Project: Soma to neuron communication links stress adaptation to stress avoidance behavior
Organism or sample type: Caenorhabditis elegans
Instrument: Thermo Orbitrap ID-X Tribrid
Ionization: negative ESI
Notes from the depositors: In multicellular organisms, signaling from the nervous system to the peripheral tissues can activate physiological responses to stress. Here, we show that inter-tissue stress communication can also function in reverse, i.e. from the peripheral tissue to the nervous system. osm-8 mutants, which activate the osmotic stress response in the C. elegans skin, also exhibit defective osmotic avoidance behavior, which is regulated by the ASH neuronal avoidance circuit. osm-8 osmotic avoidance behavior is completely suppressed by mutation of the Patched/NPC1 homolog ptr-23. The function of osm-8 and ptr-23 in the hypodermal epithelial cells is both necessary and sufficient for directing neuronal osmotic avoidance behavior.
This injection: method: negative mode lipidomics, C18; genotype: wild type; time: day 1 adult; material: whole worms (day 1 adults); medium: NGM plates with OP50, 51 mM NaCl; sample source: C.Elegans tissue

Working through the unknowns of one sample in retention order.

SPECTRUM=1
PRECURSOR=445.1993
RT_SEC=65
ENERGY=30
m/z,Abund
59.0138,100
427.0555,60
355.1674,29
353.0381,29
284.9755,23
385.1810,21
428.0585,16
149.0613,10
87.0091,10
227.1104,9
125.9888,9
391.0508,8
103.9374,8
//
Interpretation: No formula scored well. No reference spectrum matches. The spectrum may be mixed.

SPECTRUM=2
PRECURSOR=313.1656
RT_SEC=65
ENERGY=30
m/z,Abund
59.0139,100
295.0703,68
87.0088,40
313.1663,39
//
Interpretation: Composition C16H25O6-; not identified further. This scan alone may not settle the call. (p = 0.90) The spectrum may be mixed.
Assigned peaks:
- m/z 59.0139 C2H3O2-
- m/z 87.0088 C3H3O3-
- m/z 313.1663 precursor

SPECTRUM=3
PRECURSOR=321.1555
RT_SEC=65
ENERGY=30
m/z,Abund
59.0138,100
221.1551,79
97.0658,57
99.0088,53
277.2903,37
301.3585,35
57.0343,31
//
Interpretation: Tentative composition C14H25O8-. This scan alone may not settle the call. (p = 0.86) The spectrum may be mixed.
Assigned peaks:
- m/z 57.0343 C3H5O-
- m/z 59.0138 C2H3O2-
- m/z 97.0658 C6H9O-
- m/z 99.0088 C4H3O3-

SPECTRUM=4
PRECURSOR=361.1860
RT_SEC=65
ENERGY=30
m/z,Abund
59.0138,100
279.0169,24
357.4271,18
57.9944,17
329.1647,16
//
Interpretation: Tentative composition C17H29O8-. (p = 0.89) The spectrum may be mixed.
Assigned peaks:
- m/z 59.0138 C2H3O2-

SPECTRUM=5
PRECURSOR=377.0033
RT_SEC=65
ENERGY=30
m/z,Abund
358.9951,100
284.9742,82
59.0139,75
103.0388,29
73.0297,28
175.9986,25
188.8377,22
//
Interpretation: No formula scored well. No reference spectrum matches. The spectrum may be mixed.

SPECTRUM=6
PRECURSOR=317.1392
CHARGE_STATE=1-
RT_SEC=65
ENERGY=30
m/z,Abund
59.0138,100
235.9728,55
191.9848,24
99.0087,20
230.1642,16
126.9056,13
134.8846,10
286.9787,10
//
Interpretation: Tentative composition C18H21O5-. This scan alone may not settle the call. Some main peaks are unassigned, so the spectrum may be mixed. The spectrum may be mixed.

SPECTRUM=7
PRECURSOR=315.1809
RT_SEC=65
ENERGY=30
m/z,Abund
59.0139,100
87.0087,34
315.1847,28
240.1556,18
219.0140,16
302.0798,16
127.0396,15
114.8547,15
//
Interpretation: Tentative composition C16H27O6-. (p = 0.65) The spectrum may be mixed.
Assigned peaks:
- m/z 59.0139 C2H3O2-
- m/z 87.0087 C3H3O3-
- m/z 127.0396 C6H7O3-
- m/z 315.1847 precursor

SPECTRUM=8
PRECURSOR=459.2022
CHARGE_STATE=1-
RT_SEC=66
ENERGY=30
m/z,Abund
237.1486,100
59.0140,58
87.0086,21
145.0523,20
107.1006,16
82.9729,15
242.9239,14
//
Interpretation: Tentative composition C25H31O8-. This scan alone may not settle the call. (p = 0.88).
Assigned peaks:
- m/z 59.0140 C2H3O2-
- m/z 87.0086 C3H3O3-
- m/z 237.1486 C14H21O3-

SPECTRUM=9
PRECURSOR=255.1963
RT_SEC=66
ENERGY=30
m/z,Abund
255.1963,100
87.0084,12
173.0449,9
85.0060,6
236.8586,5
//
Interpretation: Tentative composition C15H27O3-. The spectrum may be mixed.

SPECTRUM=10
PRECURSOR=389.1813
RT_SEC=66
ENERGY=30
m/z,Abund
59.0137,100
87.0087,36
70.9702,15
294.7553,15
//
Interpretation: Tentative composition C18H29O9-. (p = 0.90).
Assigned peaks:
- m/z 59.0137 C2H3O2-
- m/z 87.0087 C3H3O3-

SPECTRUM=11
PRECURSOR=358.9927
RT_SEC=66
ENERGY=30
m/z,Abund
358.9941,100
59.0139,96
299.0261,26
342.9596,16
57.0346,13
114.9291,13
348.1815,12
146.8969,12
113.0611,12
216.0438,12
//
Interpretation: Candidate ion formulas, none certain: C9H11O13S- 0.64; C13H12ClN2O4S2- 0.36. The first would be C9H12O13S as [M-H]-. If C9H11O13S-: main product ions: 299.0261 C8H11O12-, 113.0611 C6H9O2-, 59.0139 C2H3O2-, 57.0346 C3H5O-. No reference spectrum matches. The spectrum may be mixed.

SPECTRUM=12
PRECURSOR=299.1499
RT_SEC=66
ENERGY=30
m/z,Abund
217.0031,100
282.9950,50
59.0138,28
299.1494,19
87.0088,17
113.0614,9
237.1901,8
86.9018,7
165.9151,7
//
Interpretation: Tentative composition C15H23O6-. Another ion of the same compound would help confirm this. The spectrum may be mixed.

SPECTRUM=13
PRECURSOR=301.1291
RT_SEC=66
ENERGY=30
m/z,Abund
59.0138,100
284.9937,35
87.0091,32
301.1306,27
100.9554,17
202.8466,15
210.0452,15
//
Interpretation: Tentative composition C14H21O7-. This scan alone may not settle the call. (p = 0.87) The spectrum may be mixed.
Assigned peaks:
- m/z 59.0138 C2H3O2-
- m/z 87.0091 C3H3O3-
- m/z 301.1306 precursor

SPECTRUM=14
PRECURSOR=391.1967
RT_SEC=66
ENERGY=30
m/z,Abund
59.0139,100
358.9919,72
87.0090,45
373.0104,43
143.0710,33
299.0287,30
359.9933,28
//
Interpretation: Tentative composition C18H31O9-. This scan alone may not settle the call. (p = 0.88).
Assigned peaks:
- m/z 59.0139 C2H3O2-
- m/z 87.0090 C3H3O3-
- m/z 143.0710 C7H11O3-

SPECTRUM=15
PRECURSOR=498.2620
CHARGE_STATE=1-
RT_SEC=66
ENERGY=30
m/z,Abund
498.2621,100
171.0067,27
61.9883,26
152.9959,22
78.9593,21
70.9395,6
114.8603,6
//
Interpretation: Tentative composition C25H41NO7P-. (p = 0.89).
Assigned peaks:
- m/z 78.9593 O3P-
- m/z 152.9959 C3H6O5P-
- m/z 171.0067 C3H8O6P-
- m/z 498.2621 precursor

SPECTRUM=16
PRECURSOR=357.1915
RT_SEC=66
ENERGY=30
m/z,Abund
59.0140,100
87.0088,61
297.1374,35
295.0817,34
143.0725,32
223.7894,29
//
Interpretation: Composition C18H29O7-; not identified further. This scan alone may not settle the call. (p = 0.97) The spectrum may be mixed.
Assigned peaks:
- m/z 59.0140 C2H3O2-
- m/z 87.0088 C3H3O3-

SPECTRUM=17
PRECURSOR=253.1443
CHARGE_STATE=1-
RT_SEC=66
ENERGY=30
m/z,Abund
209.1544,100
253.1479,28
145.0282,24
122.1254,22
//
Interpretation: Likely formula C14H22O4 ([M-H]-, ion C14H21O4-). (p = 0.82) The spectrum may be mixed.
Ranked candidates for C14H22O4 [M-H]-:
- C=C1C(=O)OC(CCCCCCCC)C1C(=O)O, p=26%
- 4-methyl-2-octyl-5-oxo-2H-furan-3-carboxylic acid, CCCCCCCCC1OC(=O)C(C)=C1C(=O)O, p=3%
- none of these, p=71%
Assigned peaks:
- m/z 209.1544 C13H21O2- loss of CO2

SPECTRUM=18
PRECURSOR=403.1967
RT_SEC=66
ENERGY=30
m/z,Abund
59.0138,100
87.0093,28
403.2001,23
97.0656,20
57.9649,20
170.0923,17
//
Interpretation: Tentative composition C19H31O9-. (p = 0.72).
Assigned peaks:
- m/z 59.0138 C2H3O2-
- m/z 87.0093 C3H3O3-
- m/z 97.0656 C6H9O-
- m/z 403.2001 precursor

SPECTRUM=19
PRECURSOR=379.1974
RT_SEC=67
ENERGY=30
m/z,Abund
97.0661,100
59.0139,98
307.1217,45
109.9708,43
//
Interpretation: Tentative composition C17H31O9-. Another ion of the same compound would help confirm this. (p = 0.73).
Assigned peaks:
- m/z 59.0139 C2H3O2-
- m/z 97.0661 C6H9O-

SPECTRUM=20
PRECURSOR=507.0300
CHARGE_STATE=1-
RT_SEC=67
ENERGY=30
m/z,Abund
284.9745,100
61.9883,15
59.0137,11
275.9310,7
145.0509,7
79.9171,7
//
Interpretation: No formula scored well. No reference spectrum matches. The spectrum may be mixed.

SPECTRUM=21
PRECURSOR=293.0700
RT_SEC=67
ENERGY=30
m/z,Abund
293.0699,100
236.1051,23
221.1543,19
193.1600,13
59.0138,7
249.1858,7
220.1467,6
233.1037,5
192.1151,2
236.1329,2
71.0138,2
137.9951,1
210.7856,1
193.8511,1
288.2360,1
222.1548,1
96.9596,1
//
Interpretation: No formula scored well. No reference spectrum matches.

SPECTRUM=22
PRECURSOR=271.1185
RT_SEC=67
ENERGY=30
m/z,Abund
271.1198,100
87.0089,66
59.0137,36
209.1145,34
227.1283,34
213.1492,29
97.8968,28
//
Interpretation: Tentative composition C13H19O6-. (p = 0.68).
Assigned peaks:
- m/z 59.0137 C2H3O2-
- m/z 87.0089 C3H3O3-
- m/z 227.1283 C12H19O4- loss of CO2
- m/z 271.1198 precursor

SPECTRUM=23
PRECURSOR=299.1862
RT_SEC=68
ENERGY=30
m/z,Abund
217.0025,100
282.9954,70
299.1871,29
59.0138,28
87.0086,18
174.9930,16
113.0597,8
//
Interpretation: Composition C16H27O5-; not identified further. Another ion of the same compound would help confirm this. The spectrum may be mixed.

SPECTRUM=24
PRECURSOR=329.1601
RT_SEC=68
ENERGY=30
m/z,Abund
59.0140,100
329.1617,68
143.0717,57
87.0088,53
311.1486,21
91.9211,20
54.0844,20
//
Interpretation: Tentative composition C16H25O7-. This scan alone may not settle the call. (p = 0.88).
Assigned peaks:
- m/z 59.0140 C2H3O2-
- m/z 87.0088 C3H3O3-
- m/z 143.0717 C7H11O3-
- m/z 329.1617 precursor

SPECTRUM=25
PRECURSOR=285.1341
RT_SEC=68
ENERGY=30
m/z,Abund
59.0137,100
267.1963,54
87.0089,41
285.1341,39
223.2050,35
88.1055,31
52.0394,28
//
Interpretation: Composition C14H21O6-; not identified further. This scan alone may not settle the call. The spectrum may be mixed.
